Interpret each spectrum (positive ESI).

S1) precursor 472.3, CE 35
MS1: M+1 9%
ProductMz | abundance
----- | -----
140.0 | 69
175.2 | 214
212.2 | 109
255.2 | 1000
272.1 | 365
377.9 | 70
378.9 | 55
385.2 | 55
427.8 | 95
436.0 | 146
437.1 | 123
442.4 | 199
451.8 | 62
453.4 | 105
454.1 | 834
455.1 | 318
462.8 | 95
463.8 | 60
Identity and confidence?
Best ion formula, uncertain: C22H43NNaO8+. This spectrum alone may not be enough to confirm it. Eluted at 26.4 min.

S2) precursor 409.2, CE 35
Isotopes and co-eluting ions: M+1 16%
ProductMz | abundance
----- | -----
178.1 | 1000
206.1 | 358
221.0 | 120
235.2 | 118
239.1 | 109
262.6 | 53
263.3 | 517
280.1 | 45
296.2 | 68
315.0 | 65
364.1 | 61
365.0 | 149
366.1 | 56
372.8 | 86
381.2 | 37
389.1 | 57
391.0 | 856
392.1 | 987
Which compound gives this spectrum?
Best ion formula, uncertain: C20H34NaO7+. This spectrum alone may not be enough to confirm it. Eluted at 35.3 min.

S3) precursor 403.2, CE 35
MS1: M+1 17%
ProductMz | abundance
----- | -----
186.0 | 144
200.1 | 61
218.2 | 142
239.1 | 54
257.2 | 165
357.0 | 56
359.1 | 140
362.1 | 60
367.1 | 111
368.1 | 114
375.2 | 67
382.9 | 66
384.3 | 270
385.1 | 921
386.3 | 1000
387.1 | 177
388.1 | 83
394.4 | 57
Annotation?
Best ion formula, uncertain: C18H36NaO8+. This spectrum alone may not be enough to confirm it. Eluted at 36.1 min.

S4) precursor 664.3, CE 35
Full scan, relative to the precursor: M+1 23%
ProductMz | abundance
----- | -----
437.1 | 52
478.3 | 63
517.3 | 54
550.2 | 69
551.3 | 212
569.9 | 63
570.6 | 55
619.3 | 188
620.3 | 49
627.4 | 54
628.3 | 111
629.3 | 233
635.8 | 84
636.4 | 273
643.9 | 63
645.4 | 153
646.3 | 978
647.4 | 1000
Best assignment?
Best ion formula, uncertain: C38H50NO9+. This spectrum alone may not be enough to confirm it. Eluted at 37.4 min.

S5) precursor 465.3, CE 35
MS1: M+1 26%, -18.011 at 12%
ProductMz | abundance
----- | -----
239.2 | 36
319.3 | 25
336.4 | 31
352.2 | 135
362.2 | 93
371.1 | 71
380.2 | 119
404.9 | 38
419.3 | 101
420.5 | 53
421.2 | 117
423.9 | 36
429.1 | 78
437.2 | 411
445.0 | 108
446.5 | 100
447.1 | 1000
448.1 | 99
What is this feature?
Best ion formula, uncertain: C22H37N6O5+. This spectrum alone may not be enough to confirm it. Eluted at 39.1 min.

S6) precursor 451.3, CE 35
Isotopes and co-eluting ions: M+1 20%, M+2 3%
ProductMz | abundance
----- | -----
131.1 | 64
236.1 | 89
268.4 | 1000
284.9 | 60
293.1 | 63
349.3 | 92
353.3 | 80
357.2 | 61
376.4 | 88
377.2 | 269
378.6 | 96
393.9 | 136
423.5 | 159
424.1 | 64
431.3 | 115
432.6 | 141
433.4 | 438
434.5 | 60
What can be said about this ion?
Best ion formula, uncertain: C30H43O3+. This spectrum alone may not be enough to confirm it. Eluted at 58.8 min.

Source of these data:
Sample origin: Homo sapiens
Acquired on: Thermo LTQ XL
Sample: fraction: gel slice 12; treatment: exercise on treadmill; method: gel loaded with 175ug_Peptide; material: sweat; chromatography: Reversed phase; Easy-Spray PepMap 50µm x 150µm, 100Å, 2µm
Project: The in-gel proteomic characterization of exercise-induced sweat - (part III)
